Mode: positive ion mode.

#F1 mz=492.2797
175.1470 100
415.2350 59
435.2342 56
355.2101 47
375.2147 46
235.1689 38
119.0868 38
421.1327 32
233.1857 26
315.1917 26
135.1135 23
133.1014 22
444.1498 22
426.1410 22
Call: Ion formula C23H42NO10+; adduct and structure open. A better scan would help confirm this. Elutes at 5.3 min.

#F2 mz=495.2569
495.2551 100 precursor
175.1485 25 C13H19+
437.2141 24
435.2270 16
415.2335 16 C21H35O8+ loss of C3H5NaO
235.1658 13 C13H24NaO2+
493.2434 12
377.1930 11
121.0998 11
375.2163 10 C22H31O5+
433.2258 9
95.0855 7 C7H11+
376.2190 7 C20H33NaO5+•
93.0690 7 C7H9+
Call: Tentative composition C24H40NaO9+. A better scan would help confirm this. Elutes at 5.3 min.

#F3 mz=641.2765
641.2763 100 precursor
639.2999 37
199.1475 22 C15H19+
581.2619 11
521.2336 9 C25H38NaO10+
157.1005 8 C12H13+
579.2741 6 C28H44NaO11+ loss of CH2O3
200.1529 6
519.2634 6 C21H43O14+
343.1356 5 C14H24NaO8+
582.2634 4
327.1985 4
133.0897 4
235.8174 3
Call: Tentative composition C29H46NaO14+. A better scan would help confirm this. Elutes at 5.3 min.

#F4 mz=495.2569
495.2566 100 precursor
175.1482 26 C13H19+
435.2339 17 C22H36NaO7+ loss of C2H4O2
315.1960 11
375.2116 10 C20H32NaO5+
377.1949 10
415.2329 10 C21H35O8+ loss of C3H5NaO
119.0843 9 C9H11+
176.1522 9
416.2416 8 C21H36O8+•
295.1892 7
378.1968 7
317.1734 7 C17H26NaO4+
437.2191 6
Call: Tentative composition C24H40NaO9+. Elutes at 5.3 min.

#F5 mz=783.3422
783.3428 100 precursor
724.3282 23
723.3187 18 C34H52NaO15+ loss of C2H4O2
663.2962 13
197.1387 10
199.1359 10
483.2374 8
246.1336 8
391.7070 8
423.1690 7
781.3387 7
357.2789 7 C24H37O2+
401.1754 6
375.2168 6 C22H31O5+
Call: Tentative composition C36H56NaO17+. A better scan would help confirm this. Elutes at 5.3 min.

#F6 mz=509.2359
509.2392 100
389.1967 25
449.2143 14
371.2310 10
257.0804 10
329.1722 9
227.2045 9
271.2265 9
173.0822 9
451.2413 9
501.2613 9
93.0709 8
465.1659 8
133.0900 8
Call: Mass differences fit C2H4O2 to 449.2143, C6H12O6 to 329.1722. No confident formula. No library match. Elutes at 5.3 min.

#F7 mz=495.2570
495.2569 100 precursor
175.1476 27 C13H19+
437.2213 15
415.2340 15 C21H35O8+ loss of C3H5NaO
375.2160 12 C22H31O5+
235.1698 10 C15H23O2+
435.2336 9 C22H36NaO7+ loss of C2H4O2
355.2111 9 C19H31O6+
133.1010 8
119.0874 8
493.2445 6
176.1570 6
296.1885 5
147.1143 5
Call: Tentative composition C24H40NaO9+. A better scan would help confirm this. Elutes at 5.3 min.

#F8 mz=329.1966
149.1324 100 C11H17+
107.0842 24
121.1028 16
150.1360 13
269.1712 6
93.0686 6
209.1501 5
85.0587 4
327.2187 3
105.0702 3
83.0857 2
147.0608 2
151.1472 2
207.1709 2
Call: Ion C17H29O6+, likely [M+H]+ of C17H28O6; structure open. A better scan would help confirm this. Elutes at 5.2 min.

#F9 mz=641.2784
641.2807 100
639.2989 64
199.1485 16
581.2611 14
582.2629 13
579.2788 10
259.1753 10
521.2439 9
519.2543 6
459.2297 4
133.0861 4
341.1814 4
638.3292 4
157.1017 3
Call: Tentative composition C29H46NaO14+. A better scan would help confirm this. Elutes at 5.3 min.

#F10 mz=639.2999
639.2966 100 precursor
199.1457 29
259.1660 20 C15H24NaO2+
581.2567 16
579.2772 15 C28H44NaO11+ loss of C2H4O2
559.2776 14
636.3266 9
560.2842 8 C27H44O12+•
319.1885 7
521.2390 7 C27H37O10+
519.2570 6
313.1832 6 C13H29O8+
129.0680 6
89.0603 5 C4H9O2+
Call: Tentative composition C30H48NaO13+. A better scan would help confirm this. Elutes at 5.3 min.

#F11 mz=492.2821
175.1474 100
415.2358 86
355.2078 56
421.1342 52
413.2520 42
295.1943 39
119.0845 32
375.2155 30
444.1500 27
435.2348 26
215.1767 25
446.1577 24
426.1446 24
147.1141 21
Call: Ion formula C23H42NO10+; adduct and structure open. A better scan would help confirm this. Elutes at 5.3 min.

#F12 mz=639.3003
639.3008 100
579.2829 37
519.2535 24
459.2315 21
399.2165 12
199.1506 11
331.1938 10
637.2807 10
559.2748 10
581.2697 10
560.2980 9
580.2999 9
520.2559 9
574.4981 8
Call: Tentative composition C30H48NaO13+. A better scan would help confirm this. Elutes at 5.3 min.

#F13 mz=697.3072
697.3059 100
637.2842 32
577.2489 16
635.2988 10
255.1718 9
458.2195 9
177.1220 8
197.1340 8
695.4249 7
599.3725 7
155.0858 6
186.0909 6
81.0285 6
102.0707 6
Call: Tentative composition C32H50NaO15+. A better scan would help confirm this. Elutes at 5.2 min.

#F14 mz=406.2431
149.1317 100 C11H17+
329.1920 25
150.1352 21
107.0867 16
267.1919 9
137.0984 7
165.1244 6
121.1015 5 C9H13+
287.1677 4
276.1849 4
209.1574 4
79.0532 4 C6H7+
81.0716 4
171.1418 4
Call: Tentative composition C19H36NO8+. A better scan would help confirm this. Elutes at 5.3 min.
Candidates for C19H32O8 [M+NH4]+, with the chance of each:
- icariside B5, CC1=CC(=O)CC(C)(C)C1(O)CCC(C)OC1OC(CO)C(O)C(O)C1O, p=0.06
- Rehmaionoside C, CC(=O)C=CC1(O)C(C)(C)CCCC1(C)OC1OC(CO)C(O)C(O)C1O, p=0.04
- not listed, p=0.90

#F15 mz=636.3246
199.1473 100 C15H19+
559.2704 50 C27H43O12+ loss of C2H7NO2
257.1929 37
200.1514 36
560.2836 32 C27H44O12+•
259.1689 30 C17H23O2+
519.2619 27 C21H43O14+
581.2625 26
319.1873 21
557.2947 21 C28H45O11+ loss of CH5NO3
157.1005 21 C12H13+
579.2789 20
497.2659 19
499.2542 19 C25H39O10+
Call: Tentative composition C29H50NO14+. This ion alone may not settle the call. Elutes at 5.3 min.

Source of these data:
Organism or sample type: Homo sapiens
Instrument: maXis impact HD
Method: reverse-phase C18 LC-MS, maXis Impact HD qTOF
Extract: 90% ethanol-water
Material: stool (fecal swab)
Title: American Gut Phase 1 - Metabolomics
MassIVE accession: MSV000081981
